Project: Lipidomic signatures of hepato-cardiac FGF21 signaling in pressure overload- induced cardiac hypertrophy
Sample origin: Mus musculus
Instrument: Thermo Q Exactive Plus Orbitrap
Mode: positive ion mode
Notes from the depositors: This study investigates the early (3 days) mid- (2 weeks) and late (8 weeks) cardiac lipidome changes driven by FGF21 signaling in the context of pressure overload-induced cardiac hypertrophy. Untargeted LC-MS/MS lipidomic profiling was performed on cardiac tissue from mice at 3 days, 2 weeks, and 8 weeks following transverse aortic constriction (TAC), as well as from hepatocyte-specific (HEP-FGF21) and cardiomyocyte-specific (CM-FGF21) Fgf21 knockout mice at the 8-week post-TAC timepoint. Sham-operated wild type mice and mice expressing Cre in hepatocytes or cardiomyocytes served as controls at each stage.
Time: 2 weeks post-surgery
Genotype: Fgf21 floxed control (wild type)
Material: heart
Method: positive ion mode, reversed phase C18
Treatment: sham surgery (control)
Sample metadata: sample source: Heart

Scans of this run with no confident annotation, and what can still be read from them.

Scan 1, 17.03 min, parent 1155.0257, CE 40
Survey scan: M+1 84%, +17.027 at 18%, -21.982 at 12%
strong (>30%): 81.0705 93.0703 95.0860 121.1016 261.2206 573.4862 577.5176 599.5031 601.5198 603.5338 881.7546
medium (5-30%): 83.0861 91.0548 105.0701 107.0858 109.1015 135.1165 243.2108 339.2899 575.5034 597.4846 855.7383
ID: Ion formula C73H136NO8+; adduct and structure open. Likely class: Glycerolipids.
Assigned peaks: 881.7546 C56H99NO6+• | 855.7383 C54H97NO6+• | 339.2899 C21H39O3+ | 261.2206 C18H29O+ | 243.2108 C18H27+ | 135.1165 C10H15+ | 121.1016 C9H13+ | 109.1015 C8H13+ | 107.0858 C8H11+ | 105.0701 C8H9+ | 95.0860 C7H11+ | 93.0703 C7H9+ | 91.0548 C7H7+ | 83.0861 C6H11+ | 81.0705 C6H9+

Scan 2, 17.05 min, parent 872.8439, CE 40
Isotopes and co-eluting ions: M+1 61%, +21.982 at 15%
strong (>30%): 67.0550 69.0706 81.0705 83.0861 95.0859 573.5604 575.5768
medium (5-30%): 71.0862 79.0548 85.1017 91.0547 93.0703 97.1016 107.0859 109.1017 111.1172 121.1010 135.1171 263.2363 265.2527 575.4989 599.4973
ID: Ion formula probably C57H110NO4+. This ion alone may not settle the call.
Assigned peaks: 575.5768 C39H75O2+ | 573.5604 C39H73O2+ | 265.2527 C18H33O+ | 263.2363 C18H31O+ | 135.1171 C10H15+ | 121.1010 C9H13+ | 111.1172 C8H15+ | 109.1017 C8H13+ | 107.0859 C8H11+ | 97.1016 C7H13+ | 95.0859 C7H11+ | 93.0703 C7H9+ | 91.0547 C7H7+ | 85.1017 C6H13+ | 83.0861 C6H11+ | 81.0705 C6H9+ | 79.0548 C6H7+ | 71.0862 C5H11+ | 69.0706 C5H9+ | 67.0550 C5H7+

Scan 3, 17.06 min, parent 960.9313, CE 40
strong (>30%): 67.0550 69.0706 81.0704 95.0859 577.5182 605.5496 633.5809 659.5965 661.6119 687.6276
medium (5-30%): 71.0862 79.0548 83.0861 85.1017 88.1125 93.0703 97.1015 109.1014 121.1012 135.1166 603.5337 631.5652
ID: C62H122NO5+; most likely C62H118O5 as [M+NH4]+. No structure assigned. The spectrum may be mixed.
Assigned peaks: 661.6119 C43H81O4+ | 633.5809 C41H77O4+ | 605.5496 C39H73O4+ | 577.5182 C37H69O4+ | 135.1166 C10H15+ | 121.1012 C9H13+ | 109.1014 C8H13+ | 97.1015 C7H13+ | 95.0859 C7H11+ | 93.0703 C7H9+ | 85.1017 C6H13+ | 83.0861 C6H11+ | 81.0704 C6H9+ | 79.0548 C6H7+ | 71.0862 C5H11+ | 69.0706 C5H9+ | 67.0550 C5H7+
